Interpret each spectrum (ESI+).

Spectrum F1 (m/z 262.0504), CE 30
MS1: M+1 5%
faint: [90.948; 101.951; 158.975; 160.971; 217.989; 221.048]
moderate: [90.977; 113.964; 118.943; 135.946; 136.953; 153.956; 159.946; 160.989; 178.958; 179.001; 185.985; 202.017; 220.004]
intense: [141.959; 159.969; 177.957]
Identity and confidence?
Reads as inorganic or metal-containing ion. Estimated probability 0.80. Elutes at 43.6 min.

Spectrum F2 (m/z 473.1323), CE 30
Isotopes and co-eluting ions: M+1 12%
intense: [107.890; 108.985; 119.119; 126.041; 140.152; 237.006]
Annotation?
Ion formula probably C21H26KN2O8+. This ion alone may not settle the call. Much of the strong signal is not assigned to this ion. Elutes at 43.8 min.

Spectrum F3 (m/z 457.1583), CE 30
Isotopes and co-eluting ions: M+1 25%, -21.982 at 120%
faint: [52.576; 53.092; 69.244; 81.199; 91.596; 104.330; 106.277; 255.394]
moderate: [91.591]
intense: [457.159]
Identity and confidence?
Ion formula probably C21H26N2NaO8+. This ion alone may not settle the call. Elutes at 43.8 min.

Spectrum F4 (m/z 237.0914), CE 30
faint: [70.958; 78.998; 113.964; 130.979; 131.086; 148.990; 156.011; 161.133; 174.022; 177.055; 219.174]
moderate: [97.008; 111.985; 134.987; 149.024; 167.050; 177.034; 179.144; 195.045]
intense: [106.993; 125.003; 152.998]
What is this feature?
Not annotated. The spectrum may be mixed. Elutes at 43.8 min.

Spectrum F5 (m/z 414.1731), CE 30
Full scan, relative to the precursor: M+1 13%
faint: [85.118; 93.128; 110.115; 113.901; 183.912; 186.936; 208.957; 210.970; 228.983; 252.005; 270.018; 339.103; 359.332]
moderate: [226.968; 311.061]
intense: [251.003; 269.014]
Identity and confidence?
Probably not a sample metabolite as such: iron adduct ion, FeC16H38O6S+. Estimated probability 0.77. Elutes at 43.8 min.

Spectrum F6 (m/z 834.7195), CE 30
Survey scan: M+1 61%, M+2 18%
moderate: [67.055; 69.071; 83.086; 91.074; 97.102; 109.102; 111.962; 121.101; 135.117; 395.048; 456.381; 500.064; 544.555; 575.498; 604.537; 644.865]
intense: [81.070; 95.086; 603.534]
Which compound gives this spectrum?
No annotation. Elutes at 43.8 min.

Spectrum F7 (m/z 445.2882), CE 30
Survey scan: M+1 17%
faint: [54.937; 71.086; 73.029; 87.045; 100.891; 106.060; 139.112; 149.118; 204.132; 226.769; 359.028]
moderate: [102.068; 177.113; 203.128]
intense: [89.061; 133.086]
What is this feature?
Unknown. Elutes at 43.8 min.

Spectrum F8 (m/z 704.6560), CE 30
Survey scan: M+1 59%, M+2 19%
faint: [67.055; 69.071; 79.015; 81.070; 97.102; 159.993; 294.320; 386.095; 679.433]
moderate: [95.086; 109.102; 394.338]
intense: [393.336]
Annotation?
Unknown. Elutes at 43.8 min.

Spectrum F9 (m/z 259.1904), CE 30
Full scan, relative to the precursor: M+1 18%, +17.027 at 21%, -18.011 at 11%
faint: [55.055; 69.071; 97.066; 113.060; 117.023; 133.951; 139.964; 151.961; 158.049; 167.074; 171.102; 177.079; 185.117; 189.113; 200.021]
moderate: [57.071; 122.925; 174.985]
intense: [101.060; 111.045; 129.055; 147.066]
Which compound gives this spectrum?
[M+H]+ of C14H26O4; best candidate, uncertain: dibutyladipate, CCCCOC(=O)CCCCC(=O)OCCCC. Estimated probability 0.54. Elutes at 43.9 min.
Assigned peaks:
  55.055 C4H7+
  57.071 C4H9+
  69.071 C5H9+
  101.060 C5H9O2+
  111.045 C6H7O2+
  113.060 C6H9O2+
  129.055 C6H9O3+
  147.066 C6H11O4+
  171.102 C9H15O3+
  189.113 C9H17O4+
Structure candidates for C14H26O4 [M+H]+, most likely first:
  dibutyladipate, CCCCOC(=O)CCCCC(=O)OCCCC, p=0.54
  Diisobutyl adipate, CC(C)COC(=O)CCCCC(=O)OCC(C)C, p=0.19
  something else, p=0.27

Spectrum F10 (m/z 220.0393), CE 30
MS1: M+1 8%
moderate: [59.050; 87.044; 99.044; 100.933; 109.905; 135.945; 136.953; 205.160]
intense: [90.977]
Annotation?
No confident match or formula. Elutes at 43.9 min.

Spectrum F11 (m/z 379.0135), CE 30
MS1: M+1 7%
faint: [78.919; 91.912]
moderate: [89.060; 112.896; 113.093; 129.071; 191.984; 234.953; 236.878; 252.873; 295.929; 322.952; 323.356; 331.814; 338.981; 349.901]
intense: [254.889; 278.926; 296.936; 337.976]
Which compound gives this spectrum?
Reads as inorganic or metal-containing ion. Estimated probability 0.80. Elutes at 43.9 min.

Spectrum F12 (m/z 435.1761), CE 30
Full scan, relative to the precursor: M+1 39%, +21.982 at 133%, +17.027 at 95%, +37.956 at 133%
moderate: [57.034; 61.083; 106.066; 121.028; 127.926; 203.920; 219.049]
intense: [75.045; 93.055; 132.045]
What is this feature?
Ion formula probably C21H27N2O8+. Estimated probability 0.63. Elutes at 43.9 min.
Assigned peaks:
  57.034 C3H5O+
  75.045 C3H7O2+
  93.055 C3H9O3+
  106.066 C7H8N+
  132.045 C8H6NO+
Structure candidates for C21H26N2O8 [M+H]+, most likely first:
  O=C(Nc1ccc(Cc2ccc(NC(=O)OCC(O)CO)cc2)cc1)OCC(O)CO (in silico), p=0.18
  something else, p=0.82

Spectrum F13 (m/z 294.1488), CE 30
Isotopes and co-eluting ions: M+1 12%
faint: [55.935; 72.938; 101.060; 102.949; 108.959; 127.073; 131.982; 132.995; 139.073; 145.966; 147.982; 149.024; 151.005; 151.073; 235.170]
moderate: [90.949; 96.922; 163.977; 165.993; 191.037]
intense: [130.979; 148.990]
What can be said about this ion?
Probably not a sample metabolite as such: iron adduct ion, FeC12H30O4+. Estimated probability 0.83. Elutes at 44.0 min.

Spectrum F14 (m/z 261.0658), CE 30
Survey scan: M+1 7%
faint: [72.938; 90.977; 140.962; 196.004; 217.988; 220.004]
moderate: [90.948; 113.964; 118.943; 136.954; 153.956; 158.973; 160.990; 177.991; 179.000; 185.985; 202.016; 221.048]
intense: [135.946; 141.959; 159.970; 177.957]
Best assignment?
Probably not a sample metabolite as such: iron adduct ion, FeC9H19NO4+. Estimated probability 0.83. Elutes at 44.1 min.

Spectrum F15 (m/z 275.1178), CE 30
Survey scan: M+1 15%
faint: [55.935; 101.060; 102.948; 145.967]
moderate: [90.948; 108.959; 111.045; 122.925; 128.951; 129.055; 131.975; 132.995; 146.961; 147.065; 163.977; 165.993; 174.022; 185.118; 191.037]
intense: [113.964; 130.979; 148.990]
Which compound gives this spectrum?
Probably not a sample metabolite as such: iron adduct ion, FeC11H25NO3+. Estimated probability 0.91. Elutes at 44.3 min.

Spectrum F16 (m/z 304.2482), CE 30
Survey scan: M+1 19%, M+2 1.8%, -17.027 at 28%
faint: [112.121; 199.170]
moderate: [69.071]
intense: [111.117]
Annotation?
[M+NH4]+ of C16H30O4, probably 2,2,4-Trimethyl-1,3-pentadienol diisobutyrate, CC(C)C(=O)OCC(C)(C)C(OC(=O)C(C)C)C(C)C. Estimated probability 0.87. Elutes at 44.3 min.
Assigned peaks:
  69.071 C5H9+
  111.117 C8H15+
  199.170 C12H23O2+
Structure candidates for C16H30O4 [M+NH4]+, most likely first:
  2,2,4-Trimethyl-1,3-pentadienol diisobutyrate, CC(C)C(=O)OCC(C)(C)C(OC(=O)C(C)C)C(C)C, p=0.87
  (3-butanoyloxy-2,2,4-trimethylpentyl) butanoate, CCCC(=O)OCC(C)(C)C(OC(=O)CCC)C(C)C, p=0.04
  something else, p=0.09

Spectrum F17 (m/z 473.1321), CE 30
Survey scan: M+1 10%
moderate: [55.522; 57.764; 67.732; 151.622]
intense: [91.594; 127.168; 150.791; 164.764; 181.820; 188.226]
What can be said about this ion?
Composition C21H26KN2O8+; not identified further. This ion alone may not settle the call. Much of the strong signal is not assigned to this ion. Elutes at 44.3 min.

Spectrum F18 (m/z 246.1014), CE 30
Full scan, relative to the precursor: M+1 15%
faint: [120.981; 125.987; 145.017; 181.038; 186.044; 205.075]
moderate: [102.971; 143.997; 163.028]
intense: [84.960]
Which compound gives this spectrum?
Probably not a sample metabolite as such: calcium adduct ion, CaC9H20NO4+. Estimated probability 0.85. Elutes at 44.4 min.

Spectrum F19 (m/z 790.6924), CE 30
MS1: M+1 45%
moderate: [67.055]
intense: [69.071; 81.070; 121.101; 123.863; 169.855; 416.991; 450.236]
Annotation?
Ion formula probably C49H92NO6+. Elutes at 44.4 min.
Assigned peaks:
  67.055 C5H7+
  69.071 C5H9+
  81.070 C6H9+
  121.101 C9H13+

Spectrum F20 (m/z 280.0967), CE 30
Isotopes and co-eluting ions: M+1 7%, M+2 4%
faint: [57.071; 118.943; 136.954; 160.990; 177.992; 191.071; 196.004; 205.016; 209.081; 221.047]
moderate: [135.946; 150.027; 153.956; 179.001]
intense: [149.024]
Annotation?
Ranked ion formulas (unconfirmed): C17H14NO3+ 0.51. If right, neutral C17H13NO3, [M+H]+. Assuming C17H14NO3+: fragments: 191.071 C11H11O3+, 149.024 C8H5O3+. Elutes at 44.4 min.

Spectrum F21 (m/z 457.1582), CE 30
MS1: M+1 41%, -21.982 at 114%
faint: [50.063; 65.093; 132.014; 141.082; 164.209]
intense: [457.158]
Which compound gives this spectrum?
Composition C21H26N2NaO8+; not identified further. This ion alone may not settle the call. Elutes at 44.4 min.

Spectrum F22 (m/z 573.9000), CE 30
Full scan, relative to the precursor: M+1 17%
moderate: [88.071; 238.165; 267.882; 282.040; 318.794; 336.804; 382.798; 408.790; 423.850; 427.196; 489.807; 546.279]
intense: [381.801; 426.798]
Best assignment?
Reads as inorganic or metal-containing ion. Estimated probability 0.80. Elutes at 44.4 min.

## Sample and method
Study organism: Reticulitermes speratus
MS platform: Q Exactive
Sample metadata: tissue: Soldier midgut content; isolate: SMC_MT552; organism: Reticulitermes speratus
